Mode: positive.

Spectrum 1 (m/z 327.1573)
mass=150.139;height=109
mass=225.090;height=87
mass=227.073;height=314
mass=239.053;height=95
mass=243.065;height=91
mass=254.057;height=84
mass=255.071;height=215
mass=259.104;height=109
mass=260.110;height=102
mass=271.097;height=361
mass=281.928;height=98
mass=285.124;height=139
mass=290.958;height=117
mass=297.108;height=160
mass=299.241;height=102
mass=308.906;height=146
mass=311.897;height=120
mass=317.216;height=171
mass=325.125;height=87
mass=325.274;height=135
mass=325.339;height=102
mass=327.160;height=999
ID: The ion is C20H23O4+. This scan alone may not settle the call. Much of the strong signal is not assigned to this ion. RT = 9.5 min

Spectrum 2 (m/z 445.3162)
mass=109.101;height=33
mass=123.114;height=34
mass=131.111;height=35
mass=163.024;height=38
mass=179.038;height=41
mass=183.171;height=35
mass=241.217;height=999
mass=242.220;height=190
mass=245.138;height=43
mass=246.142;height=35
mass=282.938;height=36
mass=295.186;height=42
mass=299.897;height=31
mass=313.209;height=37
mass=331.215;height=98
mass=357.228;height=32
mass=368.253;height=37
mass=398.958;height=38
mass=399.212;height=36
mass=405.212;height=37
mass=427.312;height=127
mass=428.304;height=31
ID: Ion formula probably C24H45O7+. This ion alone may not settle the call. Estimated probability 0.68. RT = 9.3 min

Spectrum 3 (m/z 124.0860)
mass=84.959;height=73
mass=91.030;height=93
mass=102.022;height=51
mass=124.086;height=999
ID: The ion is C6H10N3+. This scan alone may not settle the call. RT = 8.6 min

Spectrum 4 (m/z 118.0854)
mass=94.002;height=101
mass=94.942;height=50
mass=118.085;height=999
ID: Ion formula probably C5H12NO2+. This scan alone may not settle the call. RT = 8.9 min

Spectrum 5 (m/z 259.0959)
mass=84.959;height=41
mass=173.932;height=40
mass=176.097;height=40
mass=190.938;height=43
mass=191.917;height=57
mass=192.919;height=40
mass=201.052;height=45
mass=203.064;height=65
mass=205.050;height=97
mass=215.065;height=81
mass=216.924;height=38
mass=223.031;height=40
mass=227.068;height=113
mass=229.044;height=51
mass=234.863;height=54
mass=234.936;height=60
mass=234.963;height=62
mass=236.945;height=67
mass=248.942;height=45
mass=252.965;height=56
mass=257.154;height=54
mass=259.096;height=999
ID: Losses from the precursor: CH4O to 227.068. Ion formula probably C15H15O4+. RT = 9.0 min

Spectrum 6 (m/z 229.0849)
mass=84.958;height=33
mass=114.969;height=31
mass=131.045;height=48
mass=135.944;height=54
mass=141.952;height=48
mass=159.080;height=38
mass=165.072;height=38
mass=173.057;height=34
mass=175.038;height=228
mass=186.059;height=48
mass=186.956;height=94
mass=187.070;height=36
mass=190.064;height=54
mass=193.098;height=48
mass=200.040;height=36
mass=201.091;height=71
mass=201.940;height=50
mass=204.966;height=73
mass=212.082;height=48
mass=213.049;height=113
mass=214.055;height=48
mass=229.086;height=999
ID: Losses from the precursor: CO to 201.091. The ion is C14H13O3+. This scan alone may not settle the call. RT = 8.9 min

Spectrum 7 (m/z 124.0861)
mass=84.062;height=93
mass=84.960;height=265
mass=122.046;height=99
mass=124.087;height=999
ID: The ion is C6H10N3+. This scan alone may not settle the call. RT = 9.2 min

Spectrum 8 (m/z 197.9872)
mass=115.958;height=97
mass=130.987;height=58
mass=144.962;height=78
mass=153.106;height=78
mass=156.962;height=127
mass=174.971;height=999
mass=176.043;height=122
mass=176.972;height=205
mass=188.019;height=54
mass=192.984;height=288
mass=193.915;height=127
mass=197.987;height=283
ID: Likely inorganic or metal-containing ion. Estimated probability 0.80. RT = 8.8 min

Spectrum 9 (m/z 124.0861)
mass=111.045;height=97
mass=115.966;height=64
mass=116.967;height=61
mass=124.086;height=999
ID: Ion formula probably C6H10N3+. This scan alone may not settle the call. RT = 9.2 min

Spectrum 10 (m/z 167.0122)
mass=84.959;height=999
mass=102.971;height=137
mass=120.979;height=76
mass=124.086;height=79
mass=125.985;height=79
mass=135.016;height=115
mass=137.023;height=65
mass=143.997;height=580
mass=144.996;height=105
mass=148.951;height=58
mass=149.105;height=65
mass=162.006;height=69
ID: Likely inorganic or metal-containing ion. Estimated probability 0.80. RT = 9.5 min

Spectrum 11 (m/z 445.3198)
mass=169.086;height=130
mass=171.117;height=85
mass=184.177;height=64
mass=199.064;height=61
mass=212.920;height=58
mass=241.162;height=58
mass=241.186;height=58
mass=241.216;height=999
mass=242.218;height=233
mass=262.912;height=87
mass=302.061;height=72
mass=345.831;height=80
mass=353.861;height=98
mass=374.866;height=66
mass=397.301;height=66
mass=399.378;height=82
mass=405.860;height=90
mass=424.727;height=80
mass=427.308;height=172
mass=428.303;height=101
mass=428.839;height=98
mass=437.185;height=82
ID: Losses from the precursor: H2O to 427.308. Fragments with one fitting formula: 171.117 C13H15+. Formula: undetermined. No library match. RT = 9.4 min

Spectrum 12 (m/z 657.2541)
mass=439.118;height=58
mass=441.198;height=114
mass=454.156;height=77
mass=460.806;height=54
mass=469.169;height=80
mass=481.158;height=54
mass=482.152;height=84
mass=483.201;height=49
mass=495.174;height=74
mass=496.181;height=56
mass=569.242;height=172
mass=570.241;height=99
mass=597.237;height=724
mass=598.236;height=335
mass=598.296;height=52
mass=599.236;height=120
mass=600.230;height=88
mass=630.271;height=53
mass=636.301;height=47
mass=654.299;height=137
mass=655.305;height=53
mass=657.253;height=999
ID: Ion formula probably C35H37N4O9+. This ion alone may not settle the call. Estimated probability 0.50. RT = 8.5 min

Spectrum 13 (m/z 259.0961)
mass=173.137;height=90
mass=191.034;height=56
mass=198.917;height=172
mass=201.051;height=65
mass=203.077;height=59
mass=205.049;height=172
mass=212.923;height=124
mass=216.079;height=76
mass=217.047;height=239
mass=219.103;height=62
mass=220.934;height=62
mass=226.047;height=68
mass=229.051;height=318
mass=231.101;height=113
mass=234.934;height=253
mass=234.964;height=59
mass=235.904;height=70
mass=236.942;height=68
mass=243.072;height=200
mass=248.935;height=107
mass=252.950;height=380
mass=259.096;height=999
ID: Losses from the precursor: CO to 231.101, C3H6 to 217.047, C5H8 to 191.034. Ion C15H15O4+, likely [M+H]+ of C15H14O4; structure open. RT = 9.0 min

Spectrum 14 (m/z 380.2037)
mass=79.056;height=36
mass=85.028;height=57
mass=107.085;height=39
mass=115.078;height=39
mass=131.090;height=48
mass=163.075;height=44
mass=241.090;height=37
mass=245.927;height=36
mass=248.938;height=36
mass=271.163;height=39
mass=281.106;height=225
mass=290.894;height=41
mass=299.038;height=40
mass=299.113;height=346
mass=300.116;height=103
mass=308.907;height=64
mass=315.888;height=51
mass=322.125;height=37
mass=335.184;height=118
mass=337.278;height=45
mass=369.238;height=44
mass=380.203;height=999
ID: Losses from the precursor: CH3NO to 335.184. Fragments with one fitting formula: 107.085 C8H11+. Formula: undetermined. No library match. RT = 9.4 min

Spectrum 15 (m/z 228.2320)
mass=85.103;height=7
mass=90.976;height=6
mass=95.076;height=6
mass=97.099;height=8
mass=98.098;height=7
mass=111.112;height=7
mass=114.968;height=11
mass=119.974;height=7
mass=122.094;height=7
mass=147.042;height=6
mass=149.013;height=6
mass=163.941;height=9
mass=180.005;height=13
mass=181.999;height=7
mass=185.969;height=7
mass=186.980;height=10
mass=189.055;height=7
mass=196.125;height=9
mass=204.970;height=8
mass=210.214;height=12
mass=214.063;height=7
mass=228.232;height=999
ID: Ion formula probably C14H30NO+. This scan alone may not settle the call. RT = 9.5 min

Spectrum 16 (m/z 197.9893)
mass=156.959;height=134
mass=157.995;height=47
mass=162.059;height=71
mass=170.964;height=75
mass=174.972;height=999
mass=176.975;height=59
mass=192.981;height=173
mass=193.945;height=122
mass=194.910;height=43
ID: Likely inorganic or metal-containing ion. Estimated probability 0.80. RT = 8.6 min

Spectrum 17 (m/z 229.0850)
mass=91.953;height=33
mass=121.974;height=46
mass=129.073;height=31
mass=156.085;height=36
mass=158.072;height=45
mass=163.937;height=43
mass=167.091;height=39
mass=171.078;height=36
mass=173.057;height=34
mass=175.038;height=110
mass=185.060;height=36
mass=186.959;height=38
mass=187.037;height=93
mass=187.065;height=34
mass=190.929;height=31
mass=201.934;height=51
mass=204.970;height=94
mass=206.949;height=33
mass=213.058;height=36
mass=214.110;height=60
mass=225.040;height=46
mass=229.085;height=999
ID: Losses from the precursor: C3H6 to 187.037. The ion is C14H13O3+. This scan alone may not settle the call. RT = 8.9 min

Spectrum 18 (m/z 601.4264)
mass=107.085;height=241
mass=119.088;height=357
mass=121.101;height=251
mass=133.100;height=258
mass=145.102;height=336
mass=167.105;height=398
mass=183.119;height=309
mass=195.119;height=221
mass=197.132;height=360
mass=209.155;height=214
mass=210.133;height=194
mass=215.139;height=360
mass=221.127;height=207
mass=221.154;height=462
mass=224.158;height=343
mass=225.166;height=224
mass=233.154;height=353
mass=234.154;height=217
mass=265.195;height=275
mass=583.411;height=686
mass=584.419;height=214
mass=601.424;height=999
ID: Fragment formulas: 583.411 C40H55O3+, 221.154 C14H21O2+. Ion formula probably C40H57O4+. Likely class: Prenol lipids. Estimated probability 0.87. RT = 9.5 min

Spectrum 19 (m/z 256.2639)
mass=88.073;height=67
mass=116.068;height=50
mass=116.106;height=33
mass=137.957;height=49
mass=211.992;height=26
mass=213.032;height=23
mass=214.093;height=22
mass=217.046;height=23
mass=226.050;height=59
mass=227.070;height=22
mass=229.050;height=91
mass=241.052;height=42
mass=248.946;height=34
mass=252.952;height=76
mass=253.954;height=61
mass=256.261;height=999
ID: Ion formula probably C16H34NO+. This scan alone may not settle the call. RT = 9.1 min

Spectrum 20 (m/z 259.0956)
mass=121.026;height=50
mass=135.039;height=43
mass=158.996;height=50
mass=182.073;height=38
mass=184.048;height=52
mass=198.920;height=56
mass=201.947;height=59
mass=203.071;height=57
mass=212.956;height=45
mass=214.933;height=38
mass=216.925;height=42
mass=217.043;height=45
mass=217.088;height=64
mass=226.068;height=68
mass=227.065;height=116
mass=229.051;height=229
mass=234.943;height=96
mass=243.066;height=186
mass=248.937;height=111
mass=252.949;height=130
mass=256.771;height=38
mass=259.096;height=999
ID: Ion formula probably C15H15O4+. RT = 8.5 min

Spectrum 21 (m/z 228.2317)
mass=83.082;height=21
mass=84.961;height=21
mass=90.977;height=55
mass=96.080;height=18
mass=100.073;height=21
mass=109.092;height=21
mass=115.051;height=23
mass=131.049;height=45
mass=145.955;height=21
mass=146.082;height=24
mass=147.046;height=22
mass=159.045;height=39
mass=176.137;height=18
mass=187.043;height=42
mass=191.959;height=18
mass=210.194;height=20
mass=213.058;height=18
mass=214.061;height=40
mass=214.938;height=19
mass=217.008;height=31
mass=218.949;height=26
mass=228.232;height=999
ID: Ion formula probably C14H30NO+. This scan alone may not settle the call. RT = 9.4 min

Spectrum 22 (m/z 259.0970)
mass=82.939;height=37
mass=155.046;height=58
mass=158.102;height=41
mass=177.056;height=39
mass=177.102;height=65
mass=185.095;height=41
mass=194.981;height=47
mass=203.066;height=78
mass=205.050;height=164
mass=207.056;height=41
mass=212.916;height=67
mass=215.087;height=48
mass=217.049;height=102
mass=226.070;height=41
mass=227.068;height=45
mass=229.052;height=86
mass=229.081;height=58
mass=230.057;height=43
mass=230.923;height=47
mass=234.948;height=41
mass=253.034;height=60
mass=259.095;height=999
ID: Losses from the precursor: C3H6 to 217.049, C2H2O3 to 185.095. Ion formula probably C15H15O4+. RT = 9.0 min

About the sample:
Organism: Citrus sinensis
Instrument: maXis 4G
Preparation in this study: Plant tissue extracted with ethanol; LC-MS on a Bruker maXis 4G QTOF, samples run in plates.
Sample metadata: health: Non-Survivor; genotype: rootstock: 897 (Cleo x Flying Dragon Trifoliate); hlb disease rating: 3; strain: Ruby Red; material: Leaf
Data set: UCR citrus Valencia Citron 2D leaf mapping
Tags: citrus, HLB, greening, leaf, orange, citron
